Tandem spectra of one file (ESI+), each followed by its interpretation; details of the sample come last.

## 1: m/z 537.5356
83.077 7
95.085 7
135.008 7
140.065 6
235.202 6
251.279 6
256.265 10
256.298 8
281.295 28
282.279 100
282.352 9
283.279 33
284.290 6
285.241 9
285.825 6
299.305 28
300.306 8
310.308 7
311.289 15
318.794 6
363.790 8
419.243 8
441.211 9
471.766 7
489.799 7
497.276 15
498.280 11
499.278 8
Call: Ion formula probably C34H69N2O2+. Confidence 0.83. Eluted at 10.5 min.
Candidates for C34H68N2O2 [M+H]+, with the chance of each: N-[2-(hexadecanoylamino)ethyl]hexadecanamide, CCCCCCCCCCCCCCCC(=O)NCCNC(=O)CCCCCCCCCCCCCCC (0.21); 2-hexyl-N-[2-(2-hexyldecanoylamino)ethyl]decanamide, CCCCCCCCC(CCCCCC)C(=O)NCCNC(=O)C(CCCCCC)CCCCCCCC (0.03); other (0.76)
Assigned peaks: 95.085 C7H11+; 256.298 C17H38N+; 281.295 C18H37N2+; 282.279 C18H36NO+; 299.305 C18H39N2O+; 310.308 C20H40NO+

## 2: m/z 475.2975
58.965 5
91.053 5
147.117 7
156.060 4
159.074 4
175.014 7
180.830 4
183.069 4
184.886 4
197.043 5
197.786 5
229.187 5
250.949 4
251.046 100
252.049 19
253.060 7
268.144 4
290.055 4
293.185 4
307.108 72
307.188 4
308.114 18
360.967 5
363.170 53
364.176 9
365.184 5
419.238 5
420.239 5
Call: Tentatively bis(2,4-ditert-butylphenyl) hydrogen phosphate, CC(C)(C)c1ccc(OP(=O)(O)Oc2ccc(C(C)(C)C)cc2C(C)(C)C)c(C(C)(C)C)c1 (C28H43O4P, [M+H]+). Class: Organic phosphoric acids and derivatives. Confidence 0.67. Eluted at 8.3 min.
Candidates for C28H43O4P [M+H]+, with the chance of each: bis(2,4-ditert-butylphenyl) hydrogen phosphate, CC(C)(C)c1ccc(OP(=O)(O)Oc2ccc(C(C)(C)C)cc2C(C)(C)C)c(C(C)(C)C)c1 (0.67); other (0.33)
Assigned peaks: 147.117 C11H15+; 175.014 C6H8O4P+; 251.046 C12H12O4P+; 253.060 C12H14O4P+; 307.108 C16H20O4P+ (C12H24 lost); 363.170 C20H28O4P+ (C8H16 lost); 365.184 C20H30O4P+ (C8H14 lost)

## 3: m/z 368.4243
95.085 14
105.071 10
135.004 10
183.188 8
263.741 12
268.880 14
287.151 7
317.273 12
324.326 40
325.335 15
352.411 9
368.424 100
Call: Ion formula probably C25H54N+. This scan alone may not settle the call. Eluted at 9.8 min.

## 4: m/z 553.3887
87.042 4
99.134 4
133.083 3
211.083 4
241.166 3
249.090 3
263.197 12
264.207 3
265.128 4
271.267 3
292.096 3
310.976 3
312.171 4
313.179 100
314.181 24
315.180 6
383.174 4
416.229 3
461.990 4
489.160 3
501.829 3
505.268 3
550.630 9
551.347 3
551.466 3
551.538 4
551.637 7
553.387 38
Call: Ion formula probably C30H58NaO5S+. Confidence 0.67. Eluted at 10.9 min.
Candidates for C30H58O5S [M+Na]+, with the chance of each: Didodecyl 3,3'-sulphinylbispropionate, CCCCCCCCCCCCOC(=O)CC[S+]([O-])CCC(=O)OCCCCCCCCCCCC (0.35); other (0.65)
Assigned peaks: 263.197 C15H28NaO2+; 313.179 C15H30NaO3S+; 553.387 precursor

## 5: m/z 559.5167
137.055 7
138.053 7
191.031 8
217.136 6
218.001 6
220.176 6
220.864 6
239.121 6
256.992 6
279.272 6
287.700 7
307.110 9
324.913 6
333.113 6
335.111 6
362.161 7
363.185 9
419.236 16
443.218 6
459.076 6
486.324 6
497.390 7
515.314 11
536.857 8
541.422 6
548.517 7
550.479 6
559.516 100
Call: Ion formula probably C34H68N2NaO2+. This ion alone may not settle the call. Eluted at 10.4 min.

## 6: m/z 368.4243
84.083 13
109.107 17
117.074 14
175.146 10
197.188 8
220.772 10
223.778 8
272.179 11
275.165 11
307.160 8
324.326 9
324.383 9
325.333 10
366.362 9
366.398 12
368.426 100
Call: Ion formula probably C25H54N+. This scan alone may not settle the call. Eluted at 9.4 min.

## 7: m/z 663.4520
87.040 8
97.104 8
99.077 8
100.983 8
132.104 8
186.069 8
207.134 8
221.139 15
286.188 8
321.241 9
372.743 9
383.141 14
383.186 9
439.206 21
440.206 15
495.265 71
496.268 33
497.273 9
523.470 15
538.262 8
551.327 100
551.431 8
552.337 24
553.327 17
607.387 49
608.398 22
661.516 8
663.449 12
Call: Tentatively Tris(2,4-di-tert-butylphenyl)phosphate, CC(C)(C)c1ccc(OP(=O)(Oc2ccc(C(C)(C)C)cc2C(C)(C)C)Oc2ccc(C(C)(C)C)cc2C(C)(C)C)c(C(C)(C)C)c1 or a related isomer (C42H63O4P, [M+H]+). Class: Organic phosphoric acids and derivatives. Confidence 0.58. Eluted at 9.5 min.
Candidates for C42H63O4P [M+H]+, with the chance of each: Tris(2,4-di-tert-butylphenyl)phosphate, CC(C)(C)c1ccc(OP(=O)(Oc2ccc(C(C)(C)C)cc2C(C)(C)C)Oc2ccc(C(C)(C)C)cc2C(C)(C)C)c(C(C)(C)C)c1 (0.43); tris(2,6-ditert-butylphenyl) phosphate, CC(C)(C)c1cccc(C(C)(C)C)c1OP(=O)(Oc1c(C(C)(C)C)cccc1C(C)(C)C)Oc1c(C(C)(C)C)cccc1C(C)(C)C (0.06); other (0.51)
Assigned peaks: 383.141 C22H24O4P+; 495.265 C30H40O4P+ (C12H24 lost); 551.327 C34H48O4P+ (C8H16 lost); 607.387 C38H56O4P+ (C4H8 lost); 663.449 precursor

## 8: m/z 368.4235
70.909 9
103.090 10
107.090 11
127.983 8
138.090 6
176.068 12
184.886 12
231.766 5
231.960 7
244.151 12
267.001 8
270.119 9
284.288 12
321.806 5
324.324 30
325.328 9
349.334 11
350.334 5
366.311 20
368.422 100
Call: Ion formula probably C25H54N+. This scan alone may not settle the call. Much of the strong signal is not assigned to this ion. Eluted at 10.4 min.

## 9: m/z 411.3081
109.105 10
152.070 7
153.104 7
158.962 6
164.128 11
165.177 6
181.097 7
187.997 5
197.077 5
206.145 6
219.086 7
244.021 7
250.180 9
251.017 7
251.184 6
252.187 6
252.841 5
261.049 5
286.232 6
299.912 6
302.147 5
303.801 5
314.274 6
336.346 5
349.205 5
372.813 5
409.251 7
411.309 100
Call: Ion formula probably C22H44NaO5+. This ion alone may not settle the call. Eluted at 9.0 min.

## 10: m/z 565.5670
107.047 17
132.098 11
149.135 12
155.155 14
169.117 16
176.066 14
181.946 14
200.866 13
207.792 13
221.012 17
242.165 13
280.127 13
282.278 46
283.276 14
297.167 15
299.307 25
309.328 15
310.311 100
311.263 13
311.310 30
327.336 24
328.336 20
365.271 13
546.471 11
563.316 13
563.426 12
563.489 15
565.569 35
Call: Ion formula probably C36H73N2O2+. Eluted at 10.2 min.

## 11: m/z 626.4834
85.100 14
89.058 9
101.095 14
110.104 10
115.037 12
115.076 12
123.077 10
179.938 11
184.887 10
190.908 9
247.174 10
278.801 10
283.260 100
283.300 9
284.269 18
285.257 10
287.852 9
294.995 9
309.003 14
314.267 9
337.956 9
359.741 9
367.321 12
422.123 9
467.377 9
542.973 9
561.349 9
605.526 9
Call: By mass alone: 89.058 C4H9O2+, 85.100 C6H13+. Eluted at 8.8 min.

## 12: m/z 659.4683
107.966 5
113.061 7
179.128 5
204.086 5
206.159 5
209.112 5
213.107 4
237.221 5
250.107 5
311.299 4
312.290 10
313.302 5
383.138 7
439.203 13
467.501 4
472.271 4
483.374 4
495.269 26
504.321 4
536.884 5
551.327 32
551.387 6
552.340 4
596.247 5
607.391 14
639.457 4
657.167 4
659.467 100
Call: Losses from the precursor: HF to 639.457. By mass alone: 113.061 C6H9O2+. Eluted at 9.5 min.

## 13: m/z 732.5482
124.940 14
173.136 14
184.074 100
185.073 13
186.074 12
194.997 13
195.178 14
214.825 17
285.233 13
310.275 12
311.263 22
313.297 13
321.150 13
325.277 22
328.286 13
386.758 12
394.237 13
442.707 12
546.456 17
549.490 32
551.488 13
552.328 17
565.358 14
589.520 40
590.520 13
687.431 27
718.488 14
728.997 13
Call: Tentatively the lipid PE 35:1 (C40H78NO8P, [M+H]+). This scan alone may not settle the call. Confidence 0.67. Eluted at 9.6 min.
Assigned peaks: 186.074 C8H12NO4+; 310.275 C19H36NO2+; 328.286 C19H38NO3+; 589.520 C38H69O4+ (C2H10NO4P lost)

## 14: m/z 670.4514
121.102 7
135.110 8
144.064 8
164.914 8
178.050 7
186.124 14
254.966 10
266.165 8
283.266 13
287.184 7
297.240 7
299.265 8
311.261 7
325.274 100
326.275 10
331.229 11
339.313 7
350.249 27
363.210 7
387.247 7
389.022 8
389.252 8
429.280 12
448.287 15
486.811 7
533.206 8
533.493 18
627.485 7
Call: Ion formula probably C36H64NO10+. Confidence 0.60. Eluted at 8.9 min.
Assigned peaks: 178.050 C9H8NO3+; 287.184 C15H27O5+; 297.240 C18H33O3+; 325.274 C20H37O3+; 350.249 C24H32NO+; 363.210 C28H27+; 389.252 C20H37O7+; 429.280 C23H41O7+; 448.287 C22H42NO8+

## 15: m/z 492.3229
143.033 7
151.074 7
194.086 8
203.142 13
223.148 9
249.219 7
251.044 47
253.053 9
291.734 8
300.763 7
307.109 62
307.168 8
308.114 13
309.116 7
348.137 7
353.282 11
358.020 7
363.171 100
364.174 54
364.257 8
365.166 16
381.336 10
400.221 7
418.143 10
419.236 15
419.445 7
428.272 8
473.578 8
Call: Ion formula probably C28H47NO4P+. This ion alone may not settle the call. Confidence 0.77. Eluted at 8.4 min.
Assigned peaks: 203.142 C14H19O+; 223.148 C17H19+; 249.219 C17H29O+; 251.044 C12H12O4P+; 307.109 C16H20O4P+ (C12H27N lost); 363.171 C20H28O4P+ (C8H19N lost); 364.257 C18H39NO4P+ (C10H8 lost); 419.236 C24H36O4P+ (C4H11N lost)

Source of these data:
Organism listed for the study: Homo sapiens
MS platform: maXis
Preparation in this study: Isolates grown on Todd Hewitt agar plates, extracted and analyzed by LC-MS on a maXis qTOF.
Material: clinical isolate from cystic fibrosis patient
Medium: Todd Hewitt agar
Study: CF Strains Todd Hewitt Agar
Tags: Cystic fibrosis, bacterial isolates
Accession: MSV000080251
